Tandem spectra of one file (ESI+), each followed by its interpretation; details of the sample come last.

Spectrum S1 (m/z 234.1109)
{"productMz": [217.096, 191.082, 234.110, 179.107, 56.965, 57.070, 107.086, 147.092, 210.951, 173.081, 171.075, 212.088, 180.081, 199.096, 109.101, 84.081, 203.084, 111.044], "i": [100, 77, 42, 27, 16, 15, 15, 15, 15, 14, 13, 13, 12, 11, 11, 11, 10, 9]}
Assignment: Tentative composition C11H17NNaO3+. Another ion of the same compound would help confirm this. Some main peaks are unassigned, so the spectrum may be mixed. tR 144 s.

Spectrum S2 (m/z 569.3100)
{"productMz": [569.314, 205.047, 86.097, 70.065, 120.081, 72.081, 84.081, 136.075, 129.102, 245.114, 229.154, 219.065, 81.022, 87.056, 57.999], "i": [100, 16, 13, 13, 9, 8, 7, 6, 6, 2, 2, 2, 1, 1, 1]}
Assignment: By mass alone: 120.081 C8H10N+, 87.056 C3H7N2O+, 86.097 C5H12N+, 84.081 C5H10N+, 72.081 C4H10N+, 70.065 C4H8N+. Often a marker: 120.081 (phenylalanine immonium), 86.097 (leucine or isoleucine immonium), 84.081 (lysine or pipecolate immonium); isomers are possible. tR 147 s.

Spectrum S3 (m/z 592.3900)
{"productMz": [86.097, 70.066, 89.060, 133.086, 193.097, 72.081, 136.076, 120.081, 215.140, 177.112, 129.102, 84.081, 110.071, 221.092, 91.057, 187.144, 74.060, 279.131], "i": [100, 83, 71, 51, 47, 40, 34, 25, 15, 14, 13, 12, 11, 11, 8, 7, 7, 6], "annotation": ["", "", "C4H9O2+", "C6H13O3+", "", "", "", "", "", "C8H17O4+", "", "", "", "", "", "", "", ""]}
Assignment: Tentative composition C26H58NO13+. Class: Organooxygen compounds. A better scan would help confirm this. (p = 0.76). tR 148 s.

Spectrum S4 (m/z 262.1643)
{"productMz": [86.097, 129.102, 104.053, 84.081, 70.066, 245.138, 121.101, 191.106, 56.965, 209.117, 202.093, 149.060, 55.055, 149.096, 119.086, 227.128, 93.070, 81.070], "i": [100, 68, 37, 35, 32, 29, 26, 22, 21, 20, 20, 20, 12, 12, 12, 11, 11, 11], "annotation": ["C5H12N+", "", "", "C5H10N+", "C4H8N+", "C12H21O5+ (loss of NH3)", "C9H13+", "C12H15O2+ (loss of H9NO3)", "", "C12H17O3+ (loss of 2 H2O + NH3)", "", "C9H9O2+", "C4H7+", "C10H13O+", "C9H11+", "C12H19O4+ (loss of H2O + NH3)", "C7H9+", "C6H9+"]}
Assignment: Ion C12H24NO5+, likely [M+H]+ of C12H23NO5; structure open. A better scan would help confirm this. (p = 0.73). tR 142 s.

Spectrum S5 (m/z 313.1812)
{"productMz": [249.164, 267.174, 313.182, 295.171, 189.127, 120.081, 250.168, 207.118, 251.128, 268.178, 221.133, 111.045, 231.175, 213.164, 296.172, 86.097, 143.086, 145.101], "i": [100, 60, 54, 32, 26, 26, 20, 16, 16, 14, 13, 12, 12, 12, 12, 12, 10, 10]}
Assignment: Losses from the precursor: H2O to 295.171, CH2O2 to 267.174, CH2O2 + H2O to 249.164. By mass alone: 145.101 C11H13+, 143.086 C11H11+, 120.081 C8H10N+, 86.097 C5H12N+. Often a marker: 120.081 (phenylalanine immonium); isomers are possible. tR 147 s.

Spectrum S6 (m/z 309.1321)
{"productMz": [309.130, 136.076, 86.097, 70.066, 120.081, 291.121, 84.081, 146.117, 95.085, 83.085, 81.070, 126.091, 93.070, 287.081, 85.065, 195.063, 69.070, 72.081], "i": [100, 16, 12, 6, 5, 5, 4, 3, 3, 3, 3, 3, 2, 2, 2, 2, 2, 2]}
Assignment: Losses from the precursor: H2O to 291.121. By mass alone: 120.081 C8H10N+, 95.085 C7H11+, 93.070 C7H9+, 86.097 C5H12N+, 84.081 C5H10N+, 83.085 C6H11+, 81.070 C6H9+, 72.081 C4H10N+, 70.066 C4H8N+, 69.070 C5H9+. Often a marker: 120.081 (phenylalanine immonium), 86.097 (leucine or isoleucine immonium), 84.081 (lysine or pipecolate immonium); isomers are possible. Ranked ion formulas (unconfirmed): C15H18N4NaO2+, score 0.10. tR 145 s.

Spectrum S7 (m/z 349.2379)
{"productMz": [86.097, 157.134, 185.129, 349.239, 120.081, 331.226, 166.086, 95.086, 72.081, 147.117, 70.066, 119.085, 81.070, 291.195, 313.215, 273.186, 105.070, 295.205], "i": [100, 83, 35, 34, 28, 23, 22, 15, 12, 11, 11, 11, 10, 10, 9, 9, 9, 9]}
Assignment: Losses from the precursor: H2O to 331.226. By mass alone: 147.117 C11H15+, 120.081 C8H10N+, 119.085 C9H11+, 105.070 C8H9+, 95.086 C7H11+, 86.097 C5H12N+, 81.070 C6H9+, 72.081 C4H10N+, 70.066 C4H8N+. Often a marker: 120.081 (phenylalanine immonium), 86.097 (leucine or isoleucine immonium); isomers are possible. tR 144 s.

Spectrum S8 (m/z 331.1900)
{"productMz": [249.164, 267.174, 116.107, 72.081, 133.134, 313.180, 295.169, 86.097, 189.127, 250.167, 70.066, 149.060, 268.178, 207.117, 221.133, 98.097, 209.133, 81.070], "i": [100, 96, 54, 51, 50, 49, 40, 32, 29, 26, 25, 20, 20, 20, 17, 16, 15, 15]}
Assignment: Losses from the precursor: H2O to 313.180, 2 H2O to 295.169, CH2O2 + H2O to 267.174. By mass alone: 133.134 C6H17N2O+, 98.097 C6H12N+, 86.097 C5H12N+, 81.070 C6H9+, 72.081 C4H10N+, 70.066 C4H8N+. Often a marker: 86.097 (leucine or isoleucine immonium), 70.066 (proline immonium); isomers are possible. tR 146 s.

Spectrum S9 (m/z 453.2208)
{"productMz": [86.097, 148.061, 151.112, 70.065, 256.082, 120.081, 328.139, 72.081, 453.223, 129.102, 220.060, 182.081, 238.071, 84.081, 164.071, 126.091, 84.045, 136.076], "i": [100, 63, 57, 46, 43, 41, 41, 35, 34, 29, 27, 26, 25, 23, 22, 19, 17, 11], "annotation": ["C5H12N+", "C5H10NO4+", "C10H15O+", "C4H8N+", "C11H14NO6+", "C8H10N+", "C15H22NO7+", "C4H10N+", "C22H33N2O8+ precursor", "C6H13N2O+", "C11H10NO4+", "C9H12NO3+", "C11H12NO5+", "C5H10N+", "C9H10NO2+", "C7H12NO+", "C4H6NO+", "C8H10NO+"]}
Assignment: Ion C22H33N2O8+, likely [M+H]+ of C22H32N2O8; structure open. A better scan would help confirm this. (p = 0.70). tR 144 s.

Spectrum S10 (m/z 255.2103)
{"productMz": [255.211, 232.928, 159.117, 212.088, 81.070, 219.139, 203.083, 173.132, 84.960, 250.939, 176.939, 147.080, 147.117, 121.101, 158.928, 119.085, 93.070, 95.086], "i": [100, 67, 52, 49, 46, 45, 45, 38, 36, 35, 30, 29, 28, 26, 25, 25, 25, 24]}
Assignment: By mass alone: 173.132 C13H17+, 159.117 C12H15+, 147.117 C11H15+, 121.101 C9H13+, 119.085 C9H11+, 95.086 C7H11+, 93.070 C7H9+, 81.070 C6H9+. tR 146 s.

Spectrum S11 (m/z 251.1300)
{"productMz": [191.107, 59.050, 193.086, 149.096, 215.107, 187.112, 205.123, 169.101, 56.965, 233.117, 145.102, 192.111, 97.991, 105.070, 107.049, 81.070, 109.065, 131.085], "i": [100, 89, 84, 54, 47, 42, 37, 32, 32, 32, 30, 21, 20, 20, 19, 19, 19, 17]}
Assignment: By mass alone: 145.102 C11H13+, 131.085 C10H11+, 105.070 C8H9+, 81.070 C6H9+, 59.050 C3H7O+. tR 145 s.

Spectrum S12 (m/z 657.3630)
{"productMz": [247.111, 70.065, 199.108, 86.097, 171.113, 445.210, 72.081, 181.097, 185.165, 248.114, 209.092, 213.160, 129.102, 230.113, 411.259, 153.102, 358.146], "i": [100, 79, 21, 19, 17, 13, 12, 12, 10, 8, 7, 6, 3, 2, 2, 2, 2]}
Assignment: By mass alone: 86.097 C5H12N+, 72.081 C4H10N+, 70.065 C4H8N+. Often a marker: 86.097 (leucine or isoleucine immonium), 70.065 (proline immonium); isomers are possible. tR 146 s.

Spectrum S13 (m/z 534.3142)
{"productMz": [89.060, 103.039, 86.097, 70.065, 133.086, 87.044, 72.081, 129.102, 177.112, 84.081, 263.139, 136.075, 74.060, 157.134, 147.066, 131.071, 120.081, 60.045], "i": [100, 98, 73, 63, 57, 34, 33, 24, 19, 19, 17, 10, 10, 9, 8, 7, 7, 7], "annotation": ["C4H9O2+", "C4H7O3+", "", "", "C6H13O3+", "C4H7O2+", "", "", "C8H17O4+", "", "", "", "", "", "C6H11O4+", "C6H11O3+", "", ""]}
Assignment: Tentative composition C22H48NO13+. (p = 0.54). tR 143 s.

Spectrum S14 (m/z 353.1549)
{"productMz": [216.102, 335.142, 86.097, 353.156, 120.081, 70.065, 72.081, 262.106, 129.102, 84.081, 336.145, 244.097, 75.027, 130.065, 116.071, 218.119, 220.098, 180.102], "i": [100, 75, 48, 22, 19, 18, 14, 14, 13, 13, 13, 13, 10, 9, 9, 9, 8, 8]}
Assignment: By mass alone: 130.065 C9H8N+, 120.081 C8H10N+, 116.071 C5H10NO2+, 86.097 C5H12N+, 84.081 C5H10N+, 72.081 C4H10N+, 70.065 C4H8N+. Often a marker: 120.081 (phenylalanine immonium), 86.097 (leucine or isoleucine immonium), 70.065 (proline immonium); isomers are possible. Ranked ion formulas (unconfirmed): C17H25N2O4S+, score 0.09. tR 143 s.

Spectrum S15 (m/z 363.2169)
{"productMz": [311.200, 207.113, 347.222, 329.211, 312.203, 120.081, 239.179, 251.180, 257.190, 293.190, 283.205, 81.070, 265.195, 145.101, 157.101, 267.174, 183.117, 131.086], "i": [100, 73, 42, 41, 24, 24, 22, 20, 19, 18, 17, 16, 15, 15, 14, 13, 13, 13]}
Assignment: By mass alone: 157.101 C12H13+, 145.101 C11H13+, 131.086 C10H11+, 120.081 C8H10N+, 81.070 C6H9+. Often a marker: 120.081 (phenylalanine immonium); isomers are possible. tR 148 s.

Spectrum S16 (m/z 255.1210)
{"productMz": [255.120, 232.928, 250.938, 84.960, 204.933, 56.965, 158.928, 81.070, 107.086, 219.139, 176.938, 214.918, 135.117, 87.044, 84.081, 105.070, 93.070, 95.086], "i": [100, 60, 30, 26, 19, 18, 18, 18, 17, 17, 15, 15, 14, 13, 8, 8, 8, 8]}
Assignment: By mass alone: 135.117 C10H15+, 107.086 C8H11+, 105.070 C8H9+, 95.086 C7H11+, 93.070 C7H9+, 87.044 C4H7O2+, 84.081 C5H10N+, 81.070 C6H9+. tR 148 s.

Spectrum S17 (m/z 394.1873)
{"productMz": [231.175, 86.097, 200.139, 213.164, 313.146, 70.065, 120.081, 183.113, 155.118, 232.178, 228.135, 295.136, 72.081, 166.087, 331.155, 129.102, 201.143, 84.081], "i": [100, 96, 82, 51, 37, 21, 18, 16, 15, 14, 14, 13, 13, 12, 11, 10, 10, 9], "annotation": ["C16H23O+", "", "", "C16H21+", "", "", "", "", "", "", "", "", "", "C9H12NO2+", "C19H23O5+ (loss of CH5NO2)", "", "", ""]}
Assignment: Tentative composition C20H28NO7+. A better scan would help confirm this. (p = 0.74). tR 145 s.

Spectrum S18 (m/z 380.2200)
{"productMz": [86.097, 187.144, 215.139, 120.044, 166.087, 74.060, 120.081, 267.134, 70.065, 142.123, 72.081, 220.108, 129.102, 101.071, 221.129, 188.148, 104.053, 84.081], "i": [100, 53, 36, 31, 20, 18, 18, 17, 15, 14, 12, 8, 6, 6, 6, 6, 6, 5], "annotation": ["C5H12N+", "C9H19N2O2+", "C10H19N2O3+", "C7H6NO+", "C9H12NO2+", "C3H8NO+", "C8H10N+", "C13H19N2O4+", "C4H8N+", "C8H16NO+", "C4H10N+", "C11H14N3O2+", "C6H13N2O+", "C4H9N2O+", "C12H17N2O2+", "", "", "C5H10N+"]}
Assignment: Tentatively Thr-Ile-Phe, CCC(C)C(NC(=O)C(N)C(C)O)C(=O)NC(Cc1ccccc1)C(=O)O or a related isomer (C19H29N3O5, [M+H]+). Class: Polypeptides. (p = 0.52). tR 143 s.
Candidates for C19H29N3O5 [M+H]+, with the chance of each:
  0.30 Ile-Thr-Phe, CCC(C)C(N)C(=O)NC(C(=O)NC(Cc1ccccc1)C(=O)O)C(C)O
  0.08 Leu-Thr-Phe, CC(C)CC(N)C(=O)NC(C(=O)NC(Cc1ccccc1)C(=O)O)C(C)O
  0.03 Thr-Ile-Phe, CCC(C)C(NC(=O)C(N)C(C)O)C(=O)NC(Cc1ccccc1)C(=O)O
  0.59 none of these

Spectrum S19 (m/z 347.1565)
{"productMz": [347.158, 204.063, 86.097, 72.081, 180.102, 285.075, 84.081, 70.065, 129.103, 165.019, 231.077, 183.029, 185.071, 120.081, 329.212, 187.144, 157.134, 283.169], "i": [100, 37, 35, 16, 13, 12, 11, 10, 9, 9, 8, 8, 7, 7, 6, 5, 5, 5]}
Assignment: By mass alone: 120.081 C8H10N+, 86.097 C5H12N+, 84.081 C5H10N+, 72.081 C4H10N+, 70.065 C4H8N+. Often a marker: 120.081 (phenylalanine immonium), 86.097 (leucine or isoleucine immonium), 84.081 (lysine or pipecolate immonium); isomers are possible. tR 143 s.

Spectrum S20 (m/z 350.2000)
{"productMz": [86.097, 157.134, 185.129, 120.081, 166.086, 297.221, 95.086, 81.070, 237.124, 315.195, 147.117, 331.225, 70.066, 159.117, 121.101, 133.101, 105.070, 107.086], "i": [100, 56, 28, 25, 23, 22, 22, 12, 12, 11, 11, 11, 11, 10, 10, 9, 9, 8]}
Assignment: By mass alone: 159.117 C12H15+, 147.117 C11H15+, 133.101 C10H13+, 121.101 C9H13+, 120.081 C8H10N+, 107.086 C8H11+, 105.070 C8H9+, 95.086 C7H11+, 86.097 C5H12N+, 81.070 C6H9+, 70.066 C4H8N+. Often a marker: 120.081 (phenylalanine immonium), 86.097 (leucine or isoleucine immonium); isomers are possible. tR 144 s.

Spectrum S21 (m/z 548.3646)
{"productMz": [89.060, 133.086, 86.097, 70.066, 177.112, 72.081, 120.081, 87.044, 84.081, 84.045, 90.063, 129.103, 104.053, 110.071, 134.089, 221.139, 447.344, 503.314], "i": [100, 73, 32, 22, 19, 14, 10, 9, 7, 4, 4, 4, 3, 3, 3, 3, 2, 2], "annotation": ["C4H9O2+", "C6H13O3+", "C5H12N+", "C4H8N+", "C8H17O4+", "C4H10N+", "C8H10N+", "C4H7O2+", "C5H10N+", "", "", "", "", "", "", "", "", ""]}
Assignment: Tentative composition C24H54NO12+. (p = 0.66). tR 142 s.

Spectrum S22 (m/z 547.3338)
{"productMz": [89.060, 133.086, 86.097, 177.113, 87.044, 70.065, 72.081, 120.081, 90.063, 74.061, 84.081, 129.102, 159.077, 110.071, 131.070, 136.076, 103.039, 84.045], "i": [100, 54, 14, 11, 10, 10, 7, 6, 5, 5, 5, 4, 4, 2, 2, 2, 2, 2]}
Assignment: By mass alone: 120.081 C8H10N+, 89.060 C4H9O2+, 87.044 C4H7O2+, 86.097 C5H12N+, 72.081 C4H10N+, 70.065 C4H8N+. Often a marker: 89.060 (polyethylene glycol unit); isomers are possible. tR 147 s.

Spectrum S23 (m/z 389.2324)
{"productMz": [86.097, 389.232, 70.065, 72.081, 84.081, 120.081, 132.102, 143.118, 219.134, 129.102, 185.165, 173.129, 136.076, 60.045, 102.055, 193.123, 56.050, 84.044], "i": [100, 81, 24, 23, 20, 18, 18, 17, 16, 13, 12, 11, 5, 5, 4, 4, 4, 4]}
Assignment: By mass alone: 120.081 C8H10N+, 86.097 C5H12N+, 84.081 C5H10N+, 72.081 C4H10N+, 70.065 C4H8N+. Often a marker: 120.081 (phenylalanine immonium), 86.097 (leucine or isoleucine immonium), 84.081 (lysine or pipecolate immonium); isomers are possible. tR 142 s.

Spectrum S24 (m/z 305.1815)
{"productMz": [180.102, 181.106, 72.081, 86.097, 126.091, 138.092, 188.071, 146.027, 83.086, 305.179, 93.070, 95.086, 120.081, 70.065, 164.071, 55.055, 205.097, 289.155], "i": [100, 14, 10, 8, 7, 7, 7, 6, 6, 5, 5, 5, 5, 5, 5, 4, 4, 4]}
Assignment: By mass alone: 93.070 C7H9+, 86.097 C5H12N+, 83.086 C6H11+, 72.081 C4H10N+. Ranked ion formulas (unconfirmed): C12H25N4O5+, score 0.12. tR 143 s.

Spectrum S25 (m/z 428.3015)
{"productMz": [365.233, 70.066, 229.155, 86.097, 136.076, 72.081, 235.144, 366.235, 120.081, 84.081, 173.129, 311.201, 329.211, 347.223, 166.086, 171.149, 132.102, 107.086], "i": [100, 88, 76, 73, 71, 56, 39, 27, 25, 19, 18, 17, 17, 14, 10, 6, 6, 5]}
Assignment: By mass alone: 120.081 C8H10N+, 107.086 C8H11+, 86.097 C5H12N+, 84.081 C5H10N+, 72.081 C4H10N+, 70.066 C4H8N+. Often a marker: 120.081 (phenylalanine immonium), 86.097 (leucine or isoleucine immonium), 84.081 (lysine or pipecolate immonium); isomers are possible. tR 146 s.

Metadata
Organism: Rattus norvegicus
Instrument: Q Exactive
Preparation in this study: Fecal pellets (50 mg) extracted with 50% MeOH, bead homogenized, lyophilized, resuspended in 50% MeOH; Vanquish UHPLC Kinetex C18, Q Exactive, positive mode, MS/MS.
Material: feces
Study: ONR RatStudy
Keywords: Sleep Deprivation
MassIVE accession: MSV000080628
